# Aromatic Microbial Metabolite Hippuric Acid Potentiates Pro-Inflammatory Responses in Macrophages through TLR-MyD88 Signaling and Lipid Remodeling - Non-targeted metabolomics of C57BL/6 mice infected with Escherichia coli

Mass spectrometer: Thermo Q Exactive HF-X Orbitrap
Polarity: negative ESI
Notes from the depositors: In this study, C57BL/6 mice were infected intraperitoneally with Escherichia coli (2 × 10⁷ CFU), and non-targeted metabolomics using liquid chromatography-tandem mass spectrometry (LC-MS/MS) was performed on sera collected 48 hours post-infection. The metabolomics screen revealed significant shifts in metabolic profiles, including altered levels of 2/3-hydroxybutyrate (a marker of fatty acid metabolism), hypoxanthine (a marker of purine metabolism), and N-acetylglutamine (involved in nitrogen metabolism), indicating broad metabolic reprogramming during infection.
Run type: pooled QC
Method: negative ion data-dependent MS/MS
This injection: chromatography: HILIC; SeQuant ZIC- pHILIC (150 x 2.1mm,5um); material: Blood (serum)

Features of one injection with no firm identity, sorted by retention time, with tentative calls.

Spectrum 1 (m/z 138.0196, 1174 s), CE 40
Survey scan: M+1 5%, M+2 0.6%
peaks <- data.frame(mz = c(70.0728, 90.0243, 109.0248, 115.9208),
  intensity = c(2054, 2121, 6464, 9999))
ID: Ion formula probably C6H4NO3-. Some main peaks are unassigned, so the spectrum may be mixed.

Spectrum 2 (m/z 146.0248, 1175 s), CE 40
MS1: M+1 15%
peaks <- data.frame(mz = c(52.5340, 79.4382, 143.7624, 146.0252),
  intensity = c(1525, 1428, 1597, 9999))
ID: Ion formula probably C8H4NO2-. A better scan would help confirm this.

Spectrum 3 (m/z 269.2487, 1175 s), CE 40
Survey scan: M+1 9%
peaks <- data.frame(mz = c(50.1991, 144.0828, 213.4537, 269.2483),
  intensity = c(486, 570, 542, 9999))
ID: Ion formula probably C17H33O2-. A better scan would help confirm this.

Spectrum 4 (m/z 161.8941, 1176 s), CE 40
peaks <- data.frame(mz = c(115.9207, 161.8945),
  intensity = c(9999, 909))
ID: Reads as inorganic or metal-containing ion. Estimated probability 0.80. The spectrum may be mixed.

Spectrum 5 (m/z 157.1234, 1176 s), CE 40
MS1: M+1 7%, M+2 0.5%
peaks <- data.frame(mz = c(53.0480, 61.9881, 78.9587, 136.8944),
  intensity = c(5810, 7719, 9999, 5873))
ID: Ion formula probably C9H17O2-. Some main peaks are unassigned, so the spectrum may be mixed.

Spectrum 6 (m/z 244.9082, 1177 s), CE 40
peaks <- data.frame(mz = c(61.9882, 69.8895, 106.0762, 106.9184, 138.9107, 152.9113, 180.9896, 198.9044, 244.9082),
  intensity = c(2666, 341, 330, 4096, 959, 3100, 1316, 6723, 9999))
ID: Reads as inorganic or metal-containing ion. Estimated probability 0.80. The spectrum may be mixed.

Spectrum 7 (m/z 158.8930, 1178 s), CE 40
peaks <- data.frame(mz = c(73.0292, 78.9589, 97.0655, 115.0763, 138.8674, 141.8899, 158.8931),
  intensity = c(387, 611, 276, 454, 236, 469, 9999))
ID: Reads as inorganic or metal-containing ion. Estimated probability 0.80.

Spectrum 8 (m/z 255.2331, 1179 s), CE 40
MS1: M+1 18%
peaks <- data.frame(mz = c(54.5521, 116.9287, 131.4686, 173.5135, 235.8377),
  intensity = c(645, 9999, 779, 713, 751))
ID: Ion formula probably C16H31O2-. A better scan would help confirm this. Some main peaks are unassigned, so the spectrum may be mixed.

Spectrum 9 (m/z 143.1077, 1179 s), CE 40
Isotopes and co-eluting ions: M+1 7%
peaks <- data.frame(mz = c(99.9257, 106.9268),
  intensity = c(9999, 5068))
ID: Ion formula C8H15O2-; adduct and structure open. A better scan would help confirm this. Some main peaks are unassigned, so the spectrum may be mixed.

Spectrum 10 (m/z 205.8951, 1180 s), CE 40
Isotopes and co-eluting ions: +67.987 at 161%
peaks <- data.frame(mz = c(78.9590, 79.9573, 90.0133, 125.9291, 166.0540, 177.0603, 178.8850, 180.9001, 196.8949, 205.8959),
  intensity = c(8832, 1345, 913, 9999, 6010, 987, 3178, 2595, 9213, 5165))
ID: Reads as inorganic or metal-containing ion. Estimated probability 0.80.

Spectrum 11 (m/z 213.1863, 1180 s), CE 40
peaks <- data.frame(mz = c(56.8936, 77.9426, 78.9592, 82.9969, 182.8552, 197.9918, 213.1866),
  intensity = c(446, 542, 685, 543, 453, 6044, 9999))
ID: Ion formula probably C13H25O2-. The spectrum may be mixed.

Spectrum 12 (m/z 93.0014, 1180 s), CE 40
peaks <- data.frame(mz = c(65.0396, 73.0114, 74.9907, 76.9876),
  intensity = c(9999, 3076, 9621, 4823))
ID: Ion formula probably C2H5O2S-. Another ion of the same compound would help confirm this. The spectrum may be mixed.

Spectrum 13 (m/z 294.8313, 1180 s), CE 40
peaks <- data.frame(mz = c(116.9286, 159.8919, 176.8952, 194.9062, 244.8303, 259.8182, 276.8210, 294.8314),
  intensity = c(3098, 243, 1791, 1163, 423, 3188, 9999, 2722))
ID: Reads as inorganic or metal-containing ion. Estimated probability 0.80.

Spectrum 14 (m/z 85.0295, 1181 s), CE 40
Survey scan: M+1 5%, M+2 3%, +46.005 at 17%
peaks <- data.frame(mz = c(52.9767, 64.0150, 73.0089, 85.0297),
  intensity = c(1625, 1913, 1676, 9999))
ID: Ion formula probably C4H5O2-.

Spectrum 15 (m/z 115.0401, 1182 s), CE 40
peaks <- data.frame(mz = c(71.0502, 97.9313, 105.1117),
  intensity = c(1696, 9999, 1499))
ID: Ion C5H7O3-, likely [M-H]- of C5H8O3; structure open. The spectrum may be mixed.

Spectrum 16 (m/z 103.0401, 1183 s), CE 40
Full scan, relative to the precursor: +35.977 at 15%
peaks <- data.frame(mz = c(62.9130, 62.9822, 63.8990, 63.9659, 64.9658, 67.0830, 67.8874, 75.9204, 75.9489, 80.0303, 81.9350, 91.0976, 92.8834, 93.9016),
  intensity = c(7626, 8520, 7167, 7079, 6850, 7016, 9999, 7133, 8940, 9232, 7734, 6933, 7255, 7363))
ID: Ion formula probably C4H7O3-. Some main peaks are unassigned, so the spectrum may be mixed.

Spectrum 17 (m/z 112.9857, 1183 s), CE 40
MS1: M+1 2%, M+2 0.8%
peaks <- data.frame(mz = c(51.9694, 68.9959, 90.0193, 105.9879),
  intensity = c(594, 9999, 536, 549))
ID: Likely Trifluoroacetic acid, O=C(O)C(F)(F)F (C2HF3O2, [M-H]-). Estimated probability 0.76.
Ranked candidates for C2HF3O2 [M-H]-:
  Trifluoroacetic acid, O=C(O)C(F)(F)F, p=76%
  2,2-difluoro-2-hydroxyacetyl fluoride, O=C(F)C(O)(F)F, p=3%
  none of these, p=21%
Annotated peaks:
  68.9959 = CF3- loss of CO2

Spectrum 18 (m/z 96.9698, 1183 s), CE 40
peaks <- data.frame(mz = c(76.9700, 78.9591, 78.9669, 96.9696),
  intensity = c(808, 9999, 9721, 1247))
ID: Reads as inorganic or metal-containing ion. Estimated probability 0.80.

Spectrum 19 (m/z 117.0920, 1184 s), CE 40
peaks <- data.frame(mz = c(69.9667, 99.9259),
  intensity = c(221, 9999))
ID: Ion formula probably C6H13O2-. A better scan would help confirm this. The spectrum may be mixed.

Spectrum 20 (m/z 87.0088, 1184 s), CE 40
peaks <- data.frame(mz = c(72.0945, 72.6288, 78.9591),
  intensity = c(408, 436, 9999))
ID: Ion formula probably C3H3O3-. A better scan would help confirm this. The spectrum may be mixed.

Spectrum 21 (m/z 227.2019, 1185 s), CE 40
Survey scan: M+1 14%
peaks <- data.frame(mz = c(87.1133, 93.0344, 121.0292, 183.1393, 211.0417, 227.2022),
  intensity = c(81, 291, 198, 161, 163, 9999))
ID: Ion C14H27O2-, likely [M-H]- of C14H28O2; structure open.

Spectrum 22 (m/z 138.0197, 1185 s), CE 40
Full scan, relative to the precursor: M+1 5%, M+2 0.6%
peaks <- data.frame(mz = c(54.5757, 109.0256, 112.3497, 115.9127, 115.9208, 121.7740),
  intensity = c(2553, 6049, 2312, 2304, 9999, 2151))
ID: Ion formula probably C6H4NO3-. A better scan would help confirm this. Some main peaks are unassigned, so the spectrum may be mixed.

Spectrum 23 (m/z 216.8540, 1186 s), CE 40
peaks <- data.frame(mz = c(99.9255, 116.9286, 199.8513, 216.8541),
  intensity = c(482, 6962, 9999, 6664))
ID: Reads as inorganic or metal-containing ion. Estimated probability 0.80.

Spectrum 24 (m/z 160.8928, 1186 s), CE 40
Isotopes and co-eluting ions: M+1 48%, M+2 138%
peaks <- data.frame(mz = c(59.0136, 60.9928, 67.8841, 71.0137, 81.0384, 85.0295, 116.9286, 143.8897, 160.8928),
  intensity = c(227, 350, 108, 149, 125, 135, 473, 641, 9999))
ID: Formula: undetermined. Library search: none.

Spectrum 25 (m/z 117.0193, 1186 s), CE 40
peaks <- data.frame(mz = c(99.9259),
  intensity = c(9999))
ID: Ion formula C4H5O4-; adduct and structure open. The spectrum may be mixed.

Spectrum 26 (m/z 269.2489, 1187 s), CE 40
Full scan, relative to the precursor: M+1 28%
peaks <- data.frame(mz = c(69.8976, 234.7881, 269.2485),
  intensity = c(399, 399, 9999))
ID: Ion formula probably C17H33O2-. A better scan would help confirm this.

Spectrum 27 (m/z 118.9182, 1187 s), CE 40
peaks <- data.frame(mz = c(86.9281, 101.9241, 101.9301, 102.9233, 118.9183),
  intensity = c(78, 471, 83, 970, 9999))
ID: Reads as inorganic or metal-containing ion. A better scan would help confirm this. Estimated probability 0.78.

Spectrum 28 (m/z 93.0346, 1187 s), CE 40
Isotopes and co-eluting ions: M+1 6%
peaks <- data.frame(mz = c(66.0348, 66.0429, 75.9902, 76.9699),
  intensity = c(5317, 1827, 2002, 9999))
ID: Ion formula probably C6H5O-. Some main peaks are unassigned, so the spectrum may be mixed.

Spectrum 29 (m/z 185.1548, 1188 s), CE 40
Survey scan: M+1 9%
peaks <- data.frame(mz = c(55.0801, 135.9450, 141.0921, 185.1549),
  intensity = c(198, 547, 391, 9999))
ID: Ion formula C11H21O2-; adduct and structure open.
